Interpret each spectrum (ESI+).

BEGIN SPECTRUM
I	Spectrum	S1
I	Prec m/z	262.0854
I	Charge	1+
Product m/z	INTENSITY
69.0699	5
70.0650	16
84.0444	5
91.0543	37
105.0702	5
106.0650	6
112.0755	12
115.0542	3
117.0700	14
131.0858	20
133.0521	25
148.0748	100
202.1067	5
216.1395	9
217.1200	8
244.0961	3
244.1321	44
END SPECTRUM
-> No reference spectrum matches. Formula: undetermined. Fragments with one fitting formula: 131.0858 C10H11+, 117.0700 C9H9+, 112.0755 C6H10NO+, 91.0543 C7H7+, 70.0650 C4H8N+. Elutes at 7.2 min.

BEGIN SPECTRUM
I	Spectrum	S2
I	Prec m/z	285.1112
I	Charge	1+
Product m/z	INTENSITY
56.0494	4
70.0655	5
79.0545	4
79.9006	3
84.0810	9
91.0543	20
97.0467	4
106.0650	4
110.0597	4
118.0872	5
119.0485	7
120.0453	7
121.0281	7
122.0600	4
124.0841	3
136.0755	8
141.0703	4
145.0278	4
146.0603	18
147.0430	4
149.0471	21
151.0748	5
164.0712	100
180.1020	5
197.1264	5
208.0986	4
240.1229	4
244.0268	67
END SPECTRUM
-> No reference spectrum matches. Formula: undetermined. Fragments with one fitting formula: 136.0755 C8H10NO+, 121.0281 C7H5O2+, 91.0543 C7H7+, 84.0810 C5H10N+. Elutes at 7.2 min.

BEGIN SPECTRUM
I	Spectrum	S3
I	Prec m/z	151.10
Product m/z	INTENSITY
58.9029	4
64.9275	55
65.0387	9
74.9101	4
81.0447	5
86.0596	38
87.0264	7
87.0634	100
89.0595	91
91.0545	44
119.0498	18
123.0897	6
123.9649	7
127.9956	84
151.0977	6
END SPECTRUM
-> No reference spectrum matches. Formula: undetermined. Fragments with one fitting formula: 91.0545 C7H7+, 86.0596 C4H8NO+. Elutes at 7.2 min.

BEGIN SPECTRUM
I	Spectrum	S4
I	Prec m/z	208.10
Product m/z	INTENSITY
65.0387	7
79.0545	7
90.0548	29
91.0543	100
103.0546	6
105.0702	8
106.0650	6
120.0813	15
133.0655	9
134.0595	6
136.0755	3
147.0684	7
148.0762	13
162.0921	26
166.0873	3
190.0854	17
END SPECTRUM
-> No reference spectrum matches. Formula: undetermined. Fragments with one fitting formula: 90.0548 C3H8NO2+. Elutes at 7.2 min.

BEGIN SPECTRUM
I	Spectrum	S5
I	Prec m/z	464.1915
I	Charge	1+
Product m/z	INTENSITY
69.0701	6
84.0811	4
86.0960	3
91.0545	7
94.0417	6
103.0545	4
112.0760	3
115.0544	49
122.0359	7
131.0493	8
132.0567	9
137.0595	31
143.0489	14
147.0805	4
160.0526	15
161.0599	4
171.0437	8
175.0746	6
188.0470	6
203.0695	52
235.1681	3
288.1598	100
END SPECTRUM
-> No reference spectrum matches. Formula: undetermined. Fragments with one fitting formula: 143.0489 C10H7O+, 115.0544 C9H7+, 91.0545 C7H7+, 69.0701 C5H9+. Elutes at 7.2 min.

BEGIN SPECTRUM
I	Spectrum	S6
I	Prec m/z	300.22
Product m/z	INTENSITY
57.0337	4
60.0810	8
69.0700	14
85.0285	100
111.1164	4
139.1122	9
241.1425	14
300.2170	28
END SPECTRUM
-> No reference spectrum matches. Formula: undetermined. Fragments with one fitting formula: 85.0285 C4H5O2+, 69.0700 C5H9+, 60.0810 C3H10N+. Elutes at 7.2 min.

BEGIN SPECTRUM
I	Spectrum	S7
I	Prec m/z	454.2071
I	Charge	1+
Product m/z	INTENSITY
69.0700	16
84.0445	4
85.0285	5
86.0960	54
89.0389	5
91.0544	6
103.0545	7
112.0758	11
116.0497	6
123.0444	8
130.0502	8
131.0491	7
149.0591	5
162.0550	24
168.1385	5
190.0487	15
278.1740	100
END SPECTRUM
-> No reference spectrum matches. Formula: undetermined. Fragments with one fitting formula: 130.0502 C5H8NO3+, 123.0444 C7H7O2+, 112.0758 C6H10NO+, 86.0960 C5H12N+, 69.0700 C5H9+. Elutes at 7.2 min.

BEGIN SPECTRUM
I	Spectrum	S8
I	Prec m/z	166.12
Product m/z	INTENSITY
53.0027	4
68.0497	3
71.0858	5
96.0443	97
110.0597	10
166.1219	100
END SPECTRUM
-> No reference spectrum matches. Formula: undetermined. Fragments with one fitting formula: 71.0858 C5H11+. Elutes at 7.2 min.

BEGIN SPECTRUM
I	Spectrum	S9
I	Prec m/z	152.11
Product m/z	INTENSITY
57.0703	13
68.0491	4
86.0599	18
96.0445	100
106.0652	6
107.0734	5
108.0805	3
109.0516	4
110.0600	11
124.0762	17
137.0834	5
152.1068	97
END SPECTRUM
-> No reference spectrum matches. Formula: undetermined. Elutes at 7.2 min.

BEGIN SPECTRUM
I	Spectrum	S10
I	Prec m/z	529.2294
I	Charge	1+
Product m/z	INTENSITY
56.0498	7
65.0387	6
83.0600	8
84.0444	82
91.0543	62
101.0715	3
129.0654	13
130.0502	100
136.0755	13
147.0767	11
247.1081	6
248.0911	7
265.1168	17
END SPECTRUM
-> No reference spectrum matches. Formula: undetermined. Fragments with one fitting formula: 136.0755 C8H10NO+, 130.0502 C5H8NO3+, 129.0654 C5H9N2O2+, 91.0543 C7H7+, 84.0444 C4H6NO+. Elutes at 7.2 min.

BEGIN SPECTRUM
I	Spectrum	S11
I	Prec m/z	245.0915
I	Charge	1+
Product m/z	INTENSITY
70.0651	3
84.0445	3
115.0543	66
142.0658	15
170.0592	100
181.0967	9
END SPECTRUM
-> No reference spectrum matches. Formula: undetermined. Fragments with one fitting formula: 115.0543 C9H7+. Elutes at 7.2 min.

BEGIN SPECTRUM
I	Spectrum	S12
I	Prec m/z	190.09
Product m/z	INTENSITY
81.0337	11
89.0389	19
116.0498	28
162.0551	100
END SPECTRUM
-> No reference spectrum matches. Formula: undetermined. Elutes at 7.2 min.

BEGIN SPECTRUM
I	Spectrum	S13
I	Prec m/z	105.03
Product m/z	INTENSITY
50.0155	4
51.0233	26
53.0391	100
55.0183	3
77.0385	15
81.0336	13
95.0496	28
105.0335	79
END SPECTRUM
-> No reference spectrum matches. Formula: undetermined. Fragments with one fitting formula: 81.0336 C5H5O+, 51.0233 C4H3+. Elutes at 7.2 min.

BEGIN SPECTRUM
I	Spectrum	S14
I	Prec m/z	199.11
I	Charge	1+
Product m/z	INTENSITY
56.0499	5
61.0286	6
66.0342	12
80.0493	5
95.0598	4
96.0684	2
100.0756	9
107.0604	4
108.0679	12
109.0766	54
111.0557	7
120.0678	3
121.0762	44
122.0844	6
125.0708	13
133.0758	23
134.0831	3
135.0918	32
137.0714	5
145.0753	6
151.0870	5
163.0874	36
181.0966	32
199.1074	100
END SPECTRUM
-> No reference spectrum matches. Formula: undetermined. Fragments with one fitting formula: 135.0918 C8H11N2+, 133.0758 C8H9N2+, 121.0762 C7H9N2+, 111.0557 C5H7N2O+, 66.0342 C4H4N+. Elutes at 7.2 min.

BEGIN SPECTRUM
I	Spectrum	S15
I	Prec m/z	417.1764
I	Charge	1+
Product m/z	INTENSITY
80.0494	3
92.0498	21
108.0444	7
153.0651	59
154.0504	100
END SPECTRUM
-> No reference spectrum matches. Formula: undetermined. Fragments with one fitting formula: 108.0444 C6H6NO+, 92.0498 C6H6N+. Elutes at 7.2 min.

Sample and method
Organism: Homo sapiens
Instrument: Q Exactive
Study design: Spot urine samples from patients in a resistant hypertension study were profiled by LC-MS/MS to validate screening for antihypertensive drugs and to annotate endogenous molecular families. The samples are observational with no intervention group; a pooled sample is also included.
Material: urine
Extract: chloroform/methanol/water (1:3:1)
Smoking: Smoker
Clinical group: resistant hypertension patients
Method: pHILIC, Q Exactive, positive mode MS/MS
Data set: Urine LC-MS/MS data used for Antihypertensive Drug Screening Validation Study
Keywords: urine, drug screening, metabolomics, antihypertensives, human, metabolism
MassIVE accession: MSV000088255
